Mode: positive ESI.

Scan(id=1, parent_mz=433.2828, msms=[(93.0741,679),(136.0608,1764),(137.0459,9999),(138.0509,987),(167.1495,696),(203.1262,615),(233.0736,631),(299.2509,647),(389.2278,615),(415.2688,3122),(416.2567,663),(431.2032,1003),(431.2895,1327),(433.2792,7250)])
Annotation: Tentative formulas, best first: C23H37N4O4+ (47% of fragment height). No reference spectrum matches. tR 287 s.

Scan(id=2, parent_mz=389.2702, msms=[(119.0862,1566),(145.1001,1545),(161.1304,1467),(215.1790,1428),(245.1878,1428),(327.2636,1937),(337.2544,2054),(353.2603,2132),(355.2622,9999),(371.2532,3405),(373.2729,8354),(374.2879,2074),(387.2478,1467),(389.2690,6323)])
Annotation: Composition C24H37O4+; not identified further. A better scan would help confirm this. tR 287 s.

Scan(id=3, parent_mz=441.3121, msms=[(109.1033,282),(131.0850,321,"C10H11+"),(163.1287,162),(189.0741,166),(325.2185,183),(405.2577,229),(407.2810,303,"C27H37NO2+•"),(423.2409,169),(423.3028,1637,"C27H39N2O2+"),(424.2747,275),(424.3061,335),(425.3020,198),(439.2716,201),(441.3118,9999,"precursor")])
Annotation: Best ion formula, uncertain: C27H41N2O3+. tR 289 s.

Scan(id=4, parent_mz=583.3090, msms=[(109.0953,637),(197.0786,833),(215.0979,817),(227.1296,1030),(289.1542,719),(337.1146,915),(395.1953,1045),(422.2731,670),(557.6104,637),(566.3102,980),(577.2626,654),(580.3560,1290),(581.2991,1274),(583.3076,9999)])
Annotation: Best ion formula, uncertain: C28H48NaO11+. Another ion of the same compound would help confirm this. tR 289 s.

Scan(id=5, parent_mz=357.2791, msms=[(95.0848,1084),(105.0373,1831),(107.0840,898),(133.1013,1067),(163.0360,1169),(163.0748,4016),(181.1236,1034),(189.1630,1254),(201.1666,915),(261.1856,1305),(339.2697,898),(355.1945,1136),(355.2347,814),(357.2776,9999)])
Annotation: Composition C24H37O2+; not identified further. tR 291 s.

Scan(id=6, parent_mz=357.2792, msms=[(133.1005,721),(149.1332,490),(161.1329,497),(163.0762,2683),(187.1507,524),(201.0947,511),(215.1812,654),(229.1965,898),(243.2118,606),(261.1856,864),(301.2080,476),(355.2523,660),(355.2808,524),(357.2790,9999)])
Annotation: Best ion formula, uncertain: C24H37O2+. tR 292 s.

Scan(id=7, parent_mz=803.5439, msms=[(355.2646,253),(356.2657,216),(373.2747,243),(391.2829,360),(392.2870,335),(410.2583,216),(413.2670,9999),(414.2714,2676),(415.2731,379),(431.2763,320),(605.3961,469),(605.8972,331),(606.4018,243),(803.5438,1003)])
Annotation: Composition C48H76NaO8+; not identified further. A better scan would help confirm this. tR 296 s.

Scan(id=8, parent_mz=371.2593, msms=[(145.0993,2885),(147.1181,4289),(159.1173,1129,"C12H15+"),(185.1314,988),(199.1460,1262),(213.1636,1474,"C16H21+"),(214.1665,815),(307.2390,902),(325.2520,9027,"C23H33O+"),(326.2548,1106),(353.2484,3403,"C24H33O2+"),(354.2567,863),(355.2612,1059),(371.2578,9999,"precursor")])
Annotation: Composition C24H35O3+; not identified further. A better scan would help confirm this. tR 302 s.

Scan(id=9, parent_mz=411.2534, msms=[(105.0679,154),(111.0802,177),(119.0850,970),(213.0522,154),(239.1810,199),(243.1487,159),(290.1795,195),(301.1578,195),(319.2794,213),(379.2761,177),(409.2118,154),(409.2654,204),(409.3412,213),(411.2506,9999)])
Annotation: Best ion formula, uncertain: C26H35O4+. tR 302 s.

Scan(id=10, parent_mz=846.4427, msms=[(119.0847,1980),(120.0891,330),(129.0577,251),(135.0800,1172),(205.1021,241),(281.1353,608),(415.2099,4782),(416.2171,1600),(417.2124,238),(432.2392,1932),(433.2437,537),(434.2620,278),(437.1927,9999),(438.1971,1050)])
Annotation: Best ion formula, uncertain: C48H64NO12+. Another ion of the same compound would help confirm this. tR 305 s.

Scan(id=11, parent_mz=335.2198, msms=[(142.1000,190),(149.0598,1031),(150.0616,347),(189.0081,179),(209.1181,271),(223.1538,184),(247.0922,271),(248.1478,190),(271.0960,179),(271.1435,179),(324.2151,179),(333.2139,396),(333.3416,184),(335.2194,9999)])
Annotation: Best ion formula, uncertain: C18H32NaO4+. tR 306 s.

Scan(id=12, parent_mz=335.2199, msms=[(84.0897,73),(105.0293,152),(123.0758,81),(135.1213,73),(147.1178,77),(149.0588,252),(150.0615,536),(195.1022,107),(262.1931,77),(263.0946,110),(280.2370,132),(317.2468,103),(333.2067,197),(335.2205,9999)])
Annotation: Composition C18H32NaO4+; not identified further. A better scan would help confirm this. tR 307 s.

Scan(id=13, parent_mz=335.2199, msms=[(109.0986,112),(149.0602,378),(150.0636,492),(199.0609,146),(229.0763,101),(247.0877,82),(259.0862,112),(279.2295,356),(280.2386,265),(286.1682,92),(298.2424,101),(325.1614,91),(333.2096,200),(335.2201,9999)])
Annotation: Best ion formula, uncertain: C18H32NaO4+. tR 308 s.

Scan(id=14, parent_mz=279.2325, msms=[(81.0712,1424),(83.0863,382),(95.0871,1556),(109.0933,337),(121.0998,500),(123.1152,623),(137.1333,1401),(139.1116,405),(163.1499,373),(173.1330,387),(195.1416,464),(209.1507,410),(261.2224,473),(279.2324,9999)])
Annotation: Composition C18H31O2+; not identified further. tR 308 s.

Scan(id=15, parent_mz=297.2425, msms=[(81.0693,1885,"C6H9+"),(95.0863,2130,"C7H11+"),(109.1037,988),(121.1003,871,"C9H13+"),(123.1160,1166,"C9H15+"),(125.0955,1670,"C8H13O+"),(135.1169,970,"C10H15+"),(189.1115,1534),(261.2228,2424),(277.2140,1185),(279.2324,9999,"C18H31O2+"),(280.2359,2885),(295.2272,976),(297.2433,3278,"precursor")])
Annotation: Composition C18H33O3+; not identified further. A better scan would help confirm this. tR 308 s.

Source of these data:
Source: Homo sapiens
Acquired on: maXis
Study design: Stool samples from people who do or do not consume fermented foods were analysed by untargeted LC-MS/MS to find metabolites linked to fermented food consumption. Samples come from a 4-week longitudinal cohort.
Sample metadata: material: feces
Data set: Danone fermentation study
